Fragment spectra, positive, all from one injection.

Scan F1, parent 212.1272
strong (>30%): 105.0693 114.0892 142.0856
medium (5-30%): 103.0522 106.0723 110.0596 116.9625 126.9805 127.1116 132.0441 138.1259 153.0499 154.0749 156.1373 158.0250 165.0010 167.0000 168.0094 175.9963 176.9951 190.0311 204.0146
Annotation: Best ion formula, uncertain: C11H18NO3+. (p = 0.82). Observed at 515 s.
Peaks: 156.1373: C9H18NO+ (C2O2 lost); 142.0856: C7H12NO2+ (C4H6O lost); 138.1259: C9H16N+ (C2H2O3 lost); 132.0441: C8H6NO+ (C3H12O2 lost); 127.1116: C8H15O+ (C3H3NO2 lost); 114.0892: C6H12NO+ (C5H6O2 lost); 110.0596: C6H8NO+; 105.0693: C8H9+; 103.0522: C8H7+

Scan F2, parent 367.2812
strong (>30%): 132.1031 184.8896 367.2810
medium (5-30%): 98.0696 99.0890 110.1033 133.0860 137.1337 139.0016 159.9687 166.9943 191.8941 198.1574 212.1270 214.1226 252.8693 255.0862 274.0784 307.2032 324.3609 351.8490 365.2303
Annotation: Fragments with one fitting formula: 99.0890 C5H11N2+. Formula: undetermined. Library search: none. Observed at 787 s.

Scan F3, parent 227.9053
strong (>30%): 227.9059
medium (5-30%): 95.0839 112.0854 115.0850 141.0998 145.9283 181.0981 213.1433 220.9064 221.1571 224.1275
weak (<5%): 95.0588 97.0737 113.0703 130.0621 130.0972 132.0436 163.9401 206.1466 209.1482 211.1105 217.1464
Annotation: Formula: undetermined. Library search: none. Observed at 137 s.

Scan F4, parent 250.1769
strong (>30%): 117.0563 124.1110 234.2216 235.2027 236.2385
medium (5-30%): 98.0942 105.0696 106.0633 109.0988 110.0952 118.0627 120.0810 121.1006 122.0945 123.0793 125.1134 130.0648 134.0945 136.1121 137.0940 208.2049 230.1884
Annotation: Fragments with one fitting formula: 121.1006 C9H13+, 98.0942 C6H12N+. Formula: undetermined. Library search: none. Observed at 772 s.

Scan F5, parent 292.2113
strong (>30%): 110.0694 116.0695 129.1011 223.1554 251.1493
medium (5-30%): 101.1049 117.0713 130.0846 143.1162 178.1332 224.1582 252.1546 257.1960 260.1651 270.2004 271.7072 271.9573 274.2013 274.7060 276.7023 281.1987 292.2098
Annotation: Neutral losses: H2O to 274.2013. Fragments with one fitting formula: 116.0695 C5H10NO2+, 101.1049 C5H13N2+. Ranked ion formulas (unconfirmed): C15H26N5O+ (score 0.15, explains 56%). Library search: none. Observed at 271 s.

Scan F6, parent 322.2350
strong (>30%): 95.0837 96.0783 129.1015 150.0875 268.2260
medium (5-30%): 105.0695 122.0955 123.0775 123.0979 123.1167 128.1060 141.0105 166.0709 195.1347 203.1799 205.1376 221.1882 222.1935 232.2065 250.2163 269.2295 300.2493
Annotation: Best ion formula, uncertain: C19H32NO3+. This scan alone may not settle the call. (p = 0.69). Observed at 431 s.
Peaks: 268.2260: C16H30NO2+ (C3H2O lost); 250.2163: C16H28NO+ (C3H4O2 lost); 221.1882: C15H25O+; 195.1347: C12H19O2+; 128.1060: C7H14NO+; 123.1167: C9H15+; 123.0775: C8H11O+; 122.0955: C8H12N+; 105.0695: C8H9+; 96.0783: C6H10N+; 95.0837: C7H11+

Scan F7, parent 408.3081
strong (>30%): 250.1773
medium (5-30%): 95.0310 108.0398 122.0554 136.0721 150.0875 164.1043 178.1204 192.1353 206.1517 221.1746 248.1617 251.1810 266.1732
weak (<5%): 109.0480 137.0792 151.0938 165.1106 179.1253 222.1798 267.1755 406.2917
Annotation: Ranked ion formulas (unconfirmed): C24H42NO4+ (score 0.70, explains 87%). If C24H42NO4+: fragment formulas: 266.1732 C15H24NO3+, 250.1773 C15H24NO2+, 248.1617 C15H22NO2+, 221.1746 C11H25O4+, 206.1517 C13H20NO+, 192.1353 C12H18NO+, 178.1204 C11H16NO+, 164.1043 C10H14NO+, 137.0792 C5H13O4+. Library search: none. Observed at 772 s.

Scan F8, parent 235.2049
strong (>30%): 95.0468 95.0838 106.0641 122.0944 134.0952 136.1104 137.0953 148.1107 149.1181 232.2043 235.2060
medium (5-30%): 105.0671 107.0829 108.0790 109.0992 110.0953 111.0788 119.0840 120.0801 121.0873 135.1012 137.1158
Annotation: Formula: undetermined. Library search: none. Observed at 439 s.

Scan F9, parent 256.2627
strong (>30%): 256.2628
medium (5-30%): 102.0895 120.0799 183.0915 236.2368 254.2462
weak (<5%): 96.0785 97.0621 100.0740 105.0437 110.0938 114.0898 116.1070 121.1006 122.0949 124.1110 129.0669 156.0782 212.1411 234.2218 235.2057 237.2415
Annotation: C16H34NO+; most likely C16H33NO as [M+H]+. No structure assigned. Observed at 728 s.

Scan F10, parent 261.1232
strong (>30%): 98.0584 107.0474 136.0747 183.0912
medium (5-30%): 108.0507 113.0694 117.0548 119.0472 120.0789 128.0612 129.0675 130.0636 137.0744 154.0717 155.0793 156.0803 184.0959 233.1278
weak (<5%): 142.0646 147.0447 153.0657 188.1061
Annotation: [M+H]+ of C14H16N2O3; probably cyclo(tyrosyl-prolyl), O=C1NC(Cc2ccc(O)cc2)C(=O)N2CCCC12 or a near isomer. Likely class: Carboxylic acids and derivatives. (p = 0.79). Observed at 102 s.
Structure candidates for C14H16N2O3 [M+H]+, most likely first: cyclo(tyrosyl-prolyl), O=C1NC(Cc2ccc(O)cc2)C(=O)N2CCCC12: 0.79; O=C1NC2CCCN(C2=O)C1Cc1ccc(O)cc1: 0.07; something else: 0.14
Peaks: 233.1278: C13H17N2O2+ (CO lost); 183.0912: C12H11N2+ (C2H6O3 lost); 156.0803: C11H10N+; 155.0793: C7H11N2O2+; 136.0747: C8H10NO+; 130.0636: C9H8N+; 129.0675: C10H9+; 120.0789: C8H10N+; 119.0472: C8H7O+; 117.0548: C5H9O3+; 113.0694: C5H9N2O+; 107.0474: C7H7O+; 98.0584: C5H8NO+

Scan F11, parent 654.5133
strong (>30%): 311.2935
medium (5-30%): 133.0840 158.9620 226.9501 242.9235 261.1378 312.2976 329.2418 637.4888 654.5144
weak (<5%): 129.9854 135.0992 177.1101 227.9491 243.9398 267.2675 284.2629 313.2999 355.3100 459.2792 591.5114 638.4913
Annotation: C34H72NO10+; most likely C34H68O10 as [M+NH4]+. No structure assigned. (p = 0.75). Observed at 849 s.
Structure candidates for C34H68O10 [M+NH4]+, most likely first: CCCCCCCCCCCCCCCCCC(=O)OCCOCCOCCOCCOCCOCCOCCOCCO: 0.44; something else: 0.56
Peaks: 654.5144: C34H72NO10+ precursor; 637.4888: C34H69O10+ (NH3 lost); 329.2418: C22H33O2+; 311.2935: C20H39O2+

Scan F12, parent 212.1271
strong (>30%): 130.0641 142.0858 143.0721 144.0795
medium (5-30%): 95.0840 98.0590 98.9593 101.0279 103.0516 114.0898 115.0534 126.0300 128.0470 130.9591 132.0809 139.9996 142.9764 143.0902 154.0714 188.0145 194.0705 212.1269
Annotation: Best ion formula, uncertain: C11H18NO3+. (p = 0.61). Observed at 502 s.
Peaks: 212.1269: C11H18NO3+ precursor; 144.0795: C10H10N+ (CH8O3 lost); 142.0858: C7H12NO2+ (C4H6O lost); 132.0809: C9H10N+ (C2H8O3 lost); 130.0641: C9H8N+ (C2H10O3 lost); 128.0470: C9H6N+ (C2H12O3 lost); 115.0534: C9H7+ (C2H11NO3 lost); 114.0898: C6H12NO+ (C5H6O2 lost); 103.0516: C8H7+; 98.0590: C5H8NO+; 95.0840: C7H11+

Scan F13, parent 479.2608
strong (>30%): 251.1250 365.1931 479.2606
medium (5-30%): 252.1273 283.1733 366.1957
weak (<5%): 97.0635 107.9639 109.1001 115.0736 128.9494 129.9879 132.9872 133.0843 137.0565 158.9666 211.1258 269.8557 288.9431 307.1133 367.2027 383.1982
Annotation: Best ion formula, uncertain: C24H40NaO8+. This ion alone may not settle the call. (p = 0.70). Observed at 726 s.
Peaks: 479.2606: C24H40NaO8+ precursor; 367.2027: C18H32NaO6+; 307.1133: C14H20NaO6+; 283.1733: C12H27O7+; 137.0565: C6H10NaO2+; 133.0843: C6H13O3+; 115.0736: C6H11O2+; 97.0635: C6H9O+

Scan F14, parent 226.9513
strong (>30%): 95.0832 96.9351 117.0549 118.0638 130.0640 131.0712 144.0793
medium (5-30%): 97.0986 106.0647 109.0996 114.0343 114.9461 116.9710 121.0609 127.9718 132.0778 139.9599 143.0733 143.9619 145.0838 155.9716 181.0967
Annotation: Formula: undetermined. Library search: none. Observed at 856 s.

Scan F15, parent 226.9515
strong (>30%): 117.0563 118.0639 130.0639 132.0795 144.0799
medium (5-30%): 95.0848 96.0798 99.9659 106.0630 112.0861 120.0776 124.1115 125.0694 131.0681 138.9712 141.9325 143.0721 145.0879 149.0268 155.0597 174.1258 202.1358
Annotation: Formula: undetermined. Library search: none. Observed at 879 s.

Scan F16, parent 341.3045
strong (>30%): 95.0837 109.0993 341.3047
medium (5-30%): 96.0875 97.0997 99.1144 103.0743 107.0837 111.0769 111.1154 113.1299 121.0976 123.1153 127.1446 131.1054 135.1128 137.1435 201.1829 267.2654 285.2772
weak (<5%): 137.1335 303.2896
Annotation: Best ion formula, uncertain: C21H41O3+. (p = 0.79). Observed at 805 s.
Peaks: 341.3047: C21H41O3+ precursor; 303.2896: C18H39O3+ (C3H2 lost); 285.2772: C18H37O2+ (C3H4O lost); 267.2654: C18H35O+ (C3H6O2 lost); 201.1829: C12H25O2+; 131.1054: C7H15O2+; 123.1153: C9H15+; 113.1299: C8H17+; 111.1154: C8H15+; 109.0993: C8H13+; 107.0837: C8H11+; 103.0743: C5H11O2+; 99.1144: C7H15+; 97.0997: C7H13+; 95.0837: C7H11+

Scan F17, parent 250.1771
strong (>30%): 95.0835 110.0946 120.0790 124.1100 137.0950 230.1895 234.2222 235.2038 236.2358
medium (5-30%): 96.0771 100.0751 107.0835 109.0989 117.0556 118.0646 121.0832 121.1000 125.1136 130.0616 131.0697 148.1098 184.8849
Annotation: Formula: undetermined. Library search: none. Observed at 773 s.

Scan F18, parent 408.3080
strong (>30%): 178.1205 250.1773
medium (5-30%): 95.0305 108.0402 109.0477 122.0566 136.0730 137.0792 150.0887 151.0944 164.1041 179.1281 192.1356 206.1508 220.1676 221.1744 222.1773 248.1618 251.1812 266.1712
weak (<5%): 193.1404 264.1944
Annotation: Ranked ion formulas (unconfirmed): C24H42NO4+ (score 0.88, explains 88%). If right, neutral C24H41NO4, [M+H]+. If C24H42NO4+: main product ions: 266.1712 C15H24NO3+, 250.1773 C15H24NO2+, 248.1618 C15H22NO2+, 221.1744 C11H25O4+, 220.1676 C14H22NO+, 206.1508 C13H20NO+, 192.1356 C12H18NO+, 178.1205 C11H16NO+, 164.1041 C10H14NO+, 150.0887 C9H12NO+, 137.0792 C5H13O4+, 136.0730 C8H10NO+, 109.0477 C3H9O4+. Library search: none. Observed at 780 s.

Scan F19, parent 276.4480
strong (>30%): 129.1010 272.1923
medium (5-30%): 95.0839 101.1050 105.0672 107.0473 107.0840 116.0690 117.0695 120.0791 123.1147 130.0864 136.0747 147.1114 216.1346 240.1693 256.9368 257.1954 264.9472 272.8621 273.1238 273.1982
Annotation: Formula: undetermined. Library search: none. Observed at 223 s.

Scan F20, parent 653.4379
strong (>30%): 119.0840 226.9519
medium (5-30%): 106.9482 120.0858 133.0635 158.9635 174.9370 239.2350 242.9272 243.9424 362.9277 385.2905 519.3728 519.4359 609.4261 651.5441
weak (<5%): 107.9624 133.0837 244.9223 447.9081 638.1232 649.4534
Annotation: Best ion formula, uncertain: C40H61O7+. This ion alone may not settle the call. Observed at 901 s.

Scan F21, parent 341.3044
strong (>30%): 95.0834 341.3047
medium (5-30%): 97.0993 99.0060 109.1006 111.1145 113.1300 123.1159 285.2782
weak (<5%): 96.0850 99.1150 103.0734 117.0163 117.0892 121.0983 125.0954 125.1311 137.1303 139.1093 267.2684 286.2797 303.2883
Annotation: Best ion formula, uncertain: C21H41O3+. (p = 0.80). Observed at 816 s.
Peaks: 341.3047: C21H41O3+ precursor; 303.2883: C18H39O3+ (C3H2 lost); 285.2782: C18H37O2+ (C3H4O lost); 267.2684: C18H35O+ (C3H6O2 lost); 139.1093: C9H15O+; 137.1303: C10H17+; 125.1311: C9H17+; 125.0954: C8H13O+; 123.1159: C9H15+; 121.0983: C9H13+; 117.0892: C6H13O2+; 113.1300: C8H17+; 111.1145: C8H15+; 109.1006: C8H13+; 103.0734: C5H11O2+; 99.1150: C7H15+; 97.0993: C7H13+; 95.0834: C7H11+

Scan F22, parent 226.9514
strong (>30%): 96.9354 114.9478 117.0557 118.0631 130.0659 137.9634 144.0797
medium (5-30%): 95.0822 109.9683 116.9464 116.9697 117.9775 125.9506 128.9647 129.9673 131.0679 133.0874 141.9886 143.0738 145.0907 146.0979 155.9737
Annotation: Formula: undetermined. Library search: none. Observed at 796 s.

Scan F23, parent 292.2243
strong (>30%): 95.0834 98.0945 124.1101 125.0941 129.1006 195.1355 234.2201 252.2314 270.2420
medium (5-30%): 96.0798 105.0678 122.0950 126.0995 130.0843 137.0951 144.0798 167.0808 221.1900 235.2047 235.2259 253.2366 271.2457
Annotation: Best ion formula, uncertain: C16H31NNaO2+. This ion alone may not settle the call. (p = 0.63). Observed at 432 s.
Peaks: 252.2314: C16H30NO+ (HNaO lost); 235.2047: C16H27O+ (H4NNaO lost); 234.2201: C16H28N+ (H3NaO2 lost); 221.1900: C15H25O+ (CH6NNaO lost); 137.0951: C9H13O+; 130.0843: C6H12NO2+; 122.0950: C8H12N+; 98.0945: C6H12N+; 96.0798: C6H10N+

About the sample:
Source: Xenorhabdus
Mass spectrometer: impact
Study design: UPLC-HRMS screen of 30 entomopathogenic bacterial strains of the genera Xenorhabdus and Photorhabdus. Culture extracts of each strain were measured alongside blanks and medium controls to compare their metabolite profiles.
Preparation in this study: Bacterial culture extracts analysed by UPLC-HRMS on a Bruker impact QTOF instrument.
Study: Xenorhabdus Photorhabdus GoetheUni
